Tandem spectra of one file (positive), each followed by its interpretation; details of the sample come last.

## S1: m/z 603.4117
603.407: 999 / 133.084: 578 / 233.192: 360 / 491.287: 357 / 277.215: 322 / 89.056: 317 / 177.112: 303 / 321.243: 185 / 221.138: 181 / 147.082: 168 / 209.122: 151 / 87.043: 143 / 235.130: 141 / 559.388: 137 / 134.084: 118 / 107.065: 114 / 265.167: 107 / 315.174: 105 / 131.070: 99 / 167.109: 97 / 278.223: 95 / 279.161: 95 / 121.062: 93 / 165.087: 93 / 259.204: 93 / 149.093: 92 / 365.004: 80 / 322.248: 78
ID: Ion formula C32H59O10+; adduct and structure open. A better scan would help confirm this. Eluted at 7.7 min.

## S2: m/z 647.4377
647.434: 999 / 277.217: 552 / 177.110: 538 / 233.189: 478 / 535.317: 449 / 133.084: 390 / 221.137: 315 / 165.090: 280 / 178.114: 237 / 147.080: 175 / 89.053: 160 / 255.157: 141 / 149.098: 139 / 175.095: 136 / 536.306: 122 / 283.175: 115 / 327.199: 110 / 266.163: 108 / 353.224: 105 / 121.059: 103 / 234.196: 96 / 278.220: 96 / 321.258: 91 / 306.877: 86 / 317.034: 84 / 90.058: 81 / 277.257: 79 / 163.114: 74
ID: Best ion formula, uncertain: C34H63O11+. Eluted at 7.7 min.
Chance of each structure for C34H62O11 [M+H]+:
Oxtoxynol-10, CC(C)(C)CC(C)(C)c1ccc(OCCOCCOCCOCCOCCOCCOCCOCCOCCOCCO)cc1 (0.21)
CC(C)(C)c1ccc(OCCOCCOCCOCCOCCOCCOCCOCCOCCOCCO)c(C(C)(C)C)c1 (0.12)
CCCCCCCCc1ccc(OCCOCCOCCOCCOCCOCCOCCOCCOCCOCCO)cc1 (0.06)
CC(C)CCCCCc1ccc(OCCOCCOCCOCCOCCOCCOCCOCCOCCOCCO)cc1 (0.05)
CCCCCCCCc1ccccc1OCCOCCOCCOCCOCCOCCOCCOCCOCCOCCO (0.04)
not listed (0.52)
Peak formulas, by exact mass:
147.080 C10H11O+
165.090 C10H13O2+
175.095 C8H15O4+
177.110 C8H17O4+
221.137 C10H21O5+
233.189 C16H25O+
255.157 C14H23O4+
277.217 C18H29O2+
283.175 C12H27O7+
321.258 C24H33+
327.199 C14H31O8+
353.224 C27H29+
647.434 C34H63O11+ precursor

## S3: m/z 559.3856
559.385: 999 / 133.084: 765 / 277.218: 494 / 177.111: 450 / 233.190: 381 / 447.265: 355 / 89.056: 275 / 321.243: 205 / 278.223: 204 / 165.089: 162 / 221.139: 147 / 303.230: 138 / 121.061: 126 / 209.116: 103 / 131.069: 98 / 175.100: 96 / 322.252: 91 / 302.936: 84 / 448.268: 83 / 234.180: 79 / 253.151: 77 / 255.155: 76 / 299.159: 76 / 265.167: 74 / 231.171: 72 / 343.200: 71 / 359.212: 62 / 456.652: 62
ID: Ion formula C30H55O9+; adduct and structure open. Eluted at 7.7 min.

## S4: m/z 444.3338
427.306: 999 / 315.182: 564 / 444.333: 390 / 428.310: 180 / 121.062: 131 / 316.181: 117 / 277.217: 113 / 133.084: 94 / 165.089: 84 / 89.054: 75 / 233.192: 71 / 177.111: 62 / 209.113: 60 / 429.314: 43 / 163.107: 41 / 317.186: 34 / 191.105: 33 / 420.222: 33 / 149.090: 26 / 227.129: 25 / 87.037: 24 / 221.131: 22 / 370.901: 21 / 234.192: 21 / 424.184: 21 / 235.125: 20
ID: [M+NH4]+ of C24H42O6, probably CC(C)(C)CC(C)(C)c1ccc(OCCOCCOCCOCCOCCO)cc1. Likely class: Benzene and substituted derivatives. A better scan would help confirm this. Eluted at 7.7 min.
Chance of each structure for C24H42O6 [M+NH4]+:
CC(C)(C)CC(C)(C)c1ccc(OCCOCCOCCOCCOCCO)cc1 (0.72)
not listed (0.28)
Peak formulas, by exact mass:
315.182 C16H27O6+ (loss of C8H19N)
427.306 C24H43O6+ (loss of NH3)
444.333 C24H46NO6+ precursor

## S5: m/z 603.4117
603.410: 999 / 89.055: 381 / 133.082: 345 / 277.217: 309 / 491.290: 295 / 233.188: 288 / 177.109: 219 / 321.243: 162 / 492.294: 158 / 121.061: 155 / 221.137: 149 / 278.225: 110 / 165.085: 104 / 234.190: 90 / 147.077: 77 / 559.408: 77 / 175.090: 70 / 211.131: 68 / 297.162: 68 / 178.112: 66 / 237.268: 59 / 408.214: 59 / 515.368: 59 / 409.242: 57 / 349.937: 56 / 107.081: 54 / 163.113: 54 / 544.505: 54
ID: Ion formula C32H59O10+; adduct and structure open. A better scan would help confirm this. Eluted at 7.7 min.

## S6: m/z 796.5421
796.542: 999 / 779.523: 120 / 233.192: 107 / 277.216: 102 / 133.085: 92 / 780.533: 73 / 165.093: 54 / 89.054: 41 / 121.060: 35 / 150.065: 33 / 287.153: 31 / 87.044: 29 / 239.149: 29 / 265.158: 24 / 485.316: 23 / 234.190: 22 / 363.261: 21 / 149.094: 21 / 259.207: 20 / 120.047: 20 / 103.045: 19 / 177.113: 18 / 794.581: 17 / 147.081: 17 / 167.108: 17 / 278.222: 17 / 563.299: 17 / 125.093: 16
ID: Best ion formula, uncertain: C40H78NO14+. A better scan would help confirm this. Eluted at 7.7 min.

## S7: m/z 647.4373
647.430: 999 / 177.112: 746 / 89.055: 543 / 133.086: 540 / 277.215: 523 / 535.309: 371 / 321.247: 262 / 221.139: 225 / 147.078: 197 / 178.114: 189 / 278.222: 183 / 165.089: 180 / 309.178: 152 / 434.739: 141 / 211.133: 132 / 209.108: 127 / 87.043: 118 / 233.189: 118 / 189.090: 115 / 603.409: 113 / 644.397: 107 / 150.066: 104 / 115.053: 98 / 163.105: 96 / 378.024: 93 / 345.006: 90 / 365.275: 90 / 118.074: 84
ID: Best ion formula, uncertain: C34H63O11+. Eluted at 7.7 min.
Chance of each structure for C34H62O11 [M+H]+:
CC(C)(C)c1ccc(OCCOCCOCCOCCOCCOCCOCCOCCOCCOCCO)c(C(C)(C)C)c1 (0.21)
Oxtoxynol-10, CC(C)(C)CC(C)(C)c1ccc(OCCOCCOCCOCCOCCOCCOCCOCCOCCOCCO)cc1 (0.15)
CCCCCCCCc1ccc(C(O)COCCOCCOCCOCCOCCOCCOCCOCCOCCO)cc1 (0.06)
CCCCCCCCc1ccc(OCCOCCOCCOCCOCCOCCOCCOCCOCCOCCO)cc1 (0.05)
CC(C)CCCCCc1ccc(OCCOCCOCCOCCOCCOCCOCCOCCOCCOCCO)cc1 (0.03)
not listed (0.50)
Peak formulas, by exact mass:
87.043 C4H7O2+
115.053 C9H7+
165.089 C10H13O2+
177.112 C8H17O4+
189.090 C12H13O2+
211.133 C12H19O3+
221.139 C10H21O5+
233.189 C16H25O+
277.215 C18H29O2+
535.309 C26H47O11+ (loss of C8H16)
603.409 C32H59O10+ (loss of C2H4O)
647.430 C34H63O11+ precursor

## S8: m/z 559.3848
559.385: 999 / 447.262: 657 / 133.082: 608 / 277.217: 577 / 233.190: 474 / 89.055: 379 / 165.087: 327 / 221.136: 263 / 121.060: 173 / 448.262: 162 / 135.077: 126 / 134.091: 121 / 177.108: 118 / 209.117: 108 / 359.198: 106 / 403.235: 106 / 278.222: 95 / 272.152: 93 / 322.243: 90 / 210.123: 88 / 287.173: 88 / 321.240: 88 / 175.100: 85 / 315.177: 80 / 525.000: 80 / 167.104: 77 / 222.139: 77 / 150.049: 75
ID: Best ion formula, uncertain: C30H55O9+. A better scan would help confirm this. Eluted at 7.7 min.

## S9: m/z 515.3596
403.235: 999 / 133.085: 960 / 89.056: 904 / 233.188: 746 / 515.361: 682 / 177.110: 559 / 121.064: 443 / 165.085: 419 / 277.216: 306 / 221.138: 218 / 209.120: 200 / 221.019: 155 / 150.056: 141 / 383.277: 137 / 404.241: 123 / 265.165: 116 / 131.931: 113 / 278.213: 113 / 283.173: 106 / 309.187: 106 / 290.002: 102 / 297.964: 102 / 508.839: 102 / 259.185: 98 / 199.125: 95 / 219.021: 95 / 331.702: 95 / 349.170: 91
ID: Best ion formula, uncertain: C28H51O8+. A better scan would help confirm this. Eluted at 7.7 min.
Chance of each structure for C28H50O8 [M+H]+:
CCCCCCCCc1ccc(OCCOCCOCCOCCOCCOCCOCCO)cc1 (0.16)
CC(C)(C)CC(C)(C)c1ccc(OCCOCCOCCOCCOCCOCCOCCO)cc1 (0.15)
CCCCCC(C)(C)c1ccc(OCCOCCOCCOCCOCCOCCOCCO)cc1 (0.07)
CCCCCCCCc1ccc(C(O)COCCOCCOCCOCCOCCOCCO)cc1 (0.04)
CCCCCCCCc1ccccc1OCCOCCOCCOCCOCCOCCOCCO (0.03)
not listed (0.55)
Peak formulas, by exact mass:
121.064 C8H9O+
233.188 C16H25O+
265.165 C12H25O6+
277.216 C18H29O2+
283.173 C12H27O7+
309.187 C14H29O7+
383.277 C22H39O5+ (loss of C6H12O3)
403.235 C20H35O8+ (loss of C8H16)
515.361 C28H51O8+ precursor

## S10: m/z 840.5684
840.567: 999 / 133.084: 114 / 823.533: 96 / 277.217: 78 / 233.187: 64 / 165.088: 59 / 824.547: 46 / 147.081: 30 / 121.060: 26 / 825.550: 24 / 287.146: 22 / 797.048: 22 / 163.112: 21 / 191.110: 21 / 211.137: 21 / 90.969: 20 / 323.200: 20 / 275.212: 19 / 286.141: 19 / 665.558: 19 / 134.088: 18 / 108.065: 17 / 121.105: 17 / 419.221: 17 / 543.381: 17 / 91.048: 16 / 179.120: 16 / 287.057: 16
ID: Ion formula C42H82NO15+; adduct and structure open. A better scan would help confirm this. Eluted at 7.7 min.

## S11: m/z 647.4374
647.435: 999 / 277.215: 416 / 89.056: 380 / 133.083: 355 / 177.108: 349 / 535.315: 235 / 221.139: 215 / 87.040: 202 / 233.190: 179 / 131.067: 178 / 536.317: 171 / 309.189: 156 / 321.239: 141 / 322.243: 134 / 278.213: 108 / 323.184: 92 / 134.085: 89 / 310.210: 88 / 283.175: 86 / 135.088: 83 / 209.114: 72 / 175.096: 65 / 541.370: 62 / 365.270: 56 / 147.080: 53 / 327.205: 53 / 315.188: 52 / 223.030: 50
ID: Best ion formula, uncertain: C34H63O11+. Eluted at 7.7 min.

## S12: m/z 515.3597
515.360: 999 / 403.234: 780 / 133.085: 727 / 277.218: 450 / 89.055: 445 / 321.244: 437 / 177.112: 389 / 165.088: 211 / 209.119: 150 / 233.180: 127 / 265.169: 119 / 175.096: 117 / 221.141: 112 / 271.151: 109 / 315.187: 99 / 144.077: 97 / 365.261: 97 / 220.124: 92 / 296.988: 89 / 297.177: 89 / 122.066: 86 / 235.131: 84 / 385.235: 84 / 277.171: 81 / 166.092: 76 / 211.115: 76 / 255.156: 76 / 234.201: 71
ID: Best ion formula, uncertain: C28H51O8+. A better scan would help confirm this. Eluted at 7.7 min.
Chance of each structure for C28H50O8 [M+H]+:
CCCCCCCCc1ccc(OCCOCCOCCOCCOCCOCCOCCO)cc1 (0.16)
CC(C)(C)CC(C)(C)c1ccc(OCCOCCOCCOCCOCCOCCOCCO)cc1 (0.15)
CCCCCC(C)(C)c1ccc(OCCOCCOCCOCCOCCOCCOCCO)cc1 (0.07)
CCCCCCCCc1ccc(C(O)COCCOCCOCCOCCOCCOCCO)cc1 (0.04)
CCCCCCCCc1ccccc1OCCOCCOCCOCCOCCOCCOCCO (0.03)
not listed (0.55)
Peak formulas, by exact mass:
175.096 C8H15O4+
211.115 C8H19O6+
235.131 C14H19O3+
255.156 C14H23O4+
271.151 C14H23O5+
277.218 C18H29O2+
321.244 C20H33O3+ (loss of C8H18O5)
403.234 C20H35O8+ (loss of C8H16)
515.360 C28H51O8+ precursor

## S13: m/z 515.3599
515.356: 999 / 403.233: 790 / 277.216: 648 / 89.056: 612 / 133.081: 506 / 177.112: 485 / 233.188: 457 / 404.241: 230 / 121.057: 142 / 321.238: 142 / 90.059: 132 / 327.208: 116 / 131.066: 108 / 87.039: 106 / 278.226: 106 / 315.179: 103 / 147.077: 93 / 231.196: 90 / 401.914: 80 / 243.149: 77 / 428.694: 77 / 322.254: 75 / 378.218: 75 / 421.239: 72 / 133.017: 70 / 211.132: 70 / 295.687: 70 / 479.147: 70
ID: C28H51O8+; most likely C28H50O8 as [M+H]+. No structure assigned. A better scan would help confirm this. Eluted at 7.7 min.
Chance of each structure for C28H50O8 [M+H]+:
CC(C)(C)CC(C)(C)c1ccc(OCCOCCOCCOCCOCCOCCOCCO)cc1 (0.26)
CCCCCCCCc1ccc(OCCOCCOCCOCCOCCOCCOCCO)cc1 (0.10)
CCCCCC(C)(C)c1ccc(OCCOCCOCCOCCOCCOCCOCCO)cc1 (0.03)
not listed (0.61)
Peak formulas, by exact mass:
211.132 C12H19O3+
231.196 C13H27O3+
233.188 C16H25O+
277.216 C18H29O2+
315.179 C16H27O6+
403.233 C20H35O8+ (loss of C8H16)
515.356 C28H51O8+ precursor

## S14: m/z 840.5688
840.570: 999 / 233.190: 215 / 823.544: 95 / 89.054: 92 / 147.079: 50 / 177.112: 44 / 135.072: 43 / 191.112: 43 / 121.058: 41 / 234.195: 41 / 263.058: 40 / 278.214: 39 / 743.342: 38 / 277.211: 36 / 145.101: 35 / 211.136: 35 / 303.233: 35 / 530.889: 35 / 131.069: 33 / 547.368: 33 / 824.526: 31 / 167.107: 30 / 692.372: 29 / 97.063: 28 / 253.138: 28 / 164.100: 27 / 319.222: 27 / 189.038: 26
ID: C42H82NO15+; most likely C42H78O15 as [M+NH4]+. No structure assigned. A better scan would help confirm this. Eluted at 7.7 min.
Chance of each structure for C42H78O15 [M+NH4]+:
Triton X-100.14, CC(C)(C)CC(C)(C)c1ccc(OCCOCCOCCOCCOCCOCCOCCOCCOCCOCCOCCOCCOCCOCCO)cc1 (0.30)
CCCCCCCCc1ccc(OCCOCCOCCOCCOCCOCCOCCOCCOCCOCCOCCOCCOCCOCCO)cc1 (0.09)
not listed (0.61)
Peak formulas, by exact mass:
97.063 C6H9O+
131.069 C6H11O3+
145.101 C11H13+
147.079 C10H11O+
167.107 C10H15O2+
177.112 C8H17O4+
189.038 C7H9O6+
233.190 C16H25O+
263.058 C6H15O11+
303.233 C20H31O2+
823.544 C42H79O15+ (loss of NH3)
824.526 C41H78NO15+ (loss of CH4)
840.570 C42H82NO15+ precursor

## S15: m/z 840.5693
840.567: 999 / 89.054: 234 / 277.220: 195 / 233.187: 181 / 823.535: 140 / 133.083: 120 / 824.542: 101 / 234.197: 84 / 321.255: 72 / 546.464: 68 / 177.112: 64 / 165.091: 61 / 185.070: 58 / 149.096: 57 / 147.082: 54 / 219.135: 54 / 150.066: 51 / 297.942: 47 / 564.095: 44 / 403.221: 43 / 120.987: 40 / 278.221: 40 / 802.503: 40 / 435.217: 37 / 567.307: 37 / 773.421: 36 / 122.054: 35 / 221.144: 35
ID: Ion formula C42H82NO15+; adduct and structure open. A better scan would help confirm this. Eluted at 7.7 min.

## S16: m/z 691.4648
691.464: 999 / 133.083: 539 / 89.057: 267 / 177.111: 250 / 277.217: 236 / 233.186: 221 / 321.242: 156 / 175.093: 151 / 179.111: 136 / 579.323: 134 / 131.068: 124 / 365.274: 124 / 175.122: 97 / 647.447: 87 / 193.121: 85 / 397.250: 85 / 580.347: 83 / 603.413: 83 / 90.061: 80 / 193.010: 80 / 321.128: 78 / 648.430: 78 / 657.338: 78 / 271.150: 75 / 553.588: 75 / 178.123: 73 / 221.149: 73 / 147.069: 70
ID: Best ion formula, uncertain: C36H67O12+. A better scan would help confirm this. Eluted at 7.8 min.

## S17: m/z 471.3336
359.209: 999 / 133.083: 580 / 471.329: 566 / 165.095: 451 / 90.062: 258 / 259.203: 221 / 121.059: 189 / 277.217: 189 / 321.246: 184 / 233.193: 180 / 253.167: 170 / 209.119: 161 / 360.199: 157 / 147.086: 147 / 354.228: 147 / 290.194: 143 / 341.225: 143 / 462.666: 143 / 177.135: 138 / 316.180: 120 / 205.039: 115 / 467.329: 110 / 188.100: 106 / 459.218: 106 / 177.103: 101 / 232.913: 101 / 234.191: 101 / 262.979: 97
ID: Best ion formula, uncertain: C26H47O7+. A better scan would help confirm this. Much of the strong signal is not assigned to this ion. Eluted at 7.8 min.

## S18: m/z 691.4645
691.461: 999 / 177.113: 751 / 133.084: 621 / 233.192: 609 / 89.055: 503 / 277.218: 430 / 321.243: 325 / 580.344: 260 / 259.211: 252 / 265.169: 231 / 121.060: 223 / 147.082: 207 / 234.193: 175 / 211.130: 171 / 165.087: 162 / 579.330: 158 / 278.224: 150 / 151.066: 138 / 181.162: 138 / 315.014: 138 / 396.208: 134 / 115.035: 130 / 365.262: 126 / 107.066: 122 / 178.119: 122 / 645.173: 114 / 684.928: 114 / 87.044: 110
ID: Best ion formula, uncertain: C36H67O12+. A better scan would help confirm this. Much of the strong signal is not assigned to this ion. Eluted at 7.8 min.

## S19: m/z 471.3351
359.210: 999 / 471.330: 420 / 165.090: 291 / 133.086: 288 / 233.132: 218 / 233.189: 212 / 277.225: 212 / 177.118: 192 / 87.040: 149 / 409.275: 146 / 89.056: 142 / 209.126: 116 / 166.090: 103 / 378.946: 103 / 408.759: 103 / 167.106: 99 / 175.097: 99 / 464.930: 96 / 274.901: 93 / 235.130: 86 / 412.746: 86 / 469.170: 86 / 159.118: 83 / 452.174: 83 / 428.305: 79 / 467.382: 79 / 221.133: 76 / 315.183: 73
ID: Best ion formula, uncertain: C26H47O7+. A better scan would help confirm this. Much of the strong signal is not assigned to this ion. Eluted at 7.8 min.

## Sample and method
Sample origin: Citrus sinensis
MS platform: maXis 4G
Study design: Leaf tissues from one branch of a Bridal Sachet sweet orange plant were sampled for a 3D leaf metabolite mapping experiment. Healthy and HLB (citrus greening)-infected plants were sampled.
Material: leaf
Extract: ethanol (100%)
Dataset: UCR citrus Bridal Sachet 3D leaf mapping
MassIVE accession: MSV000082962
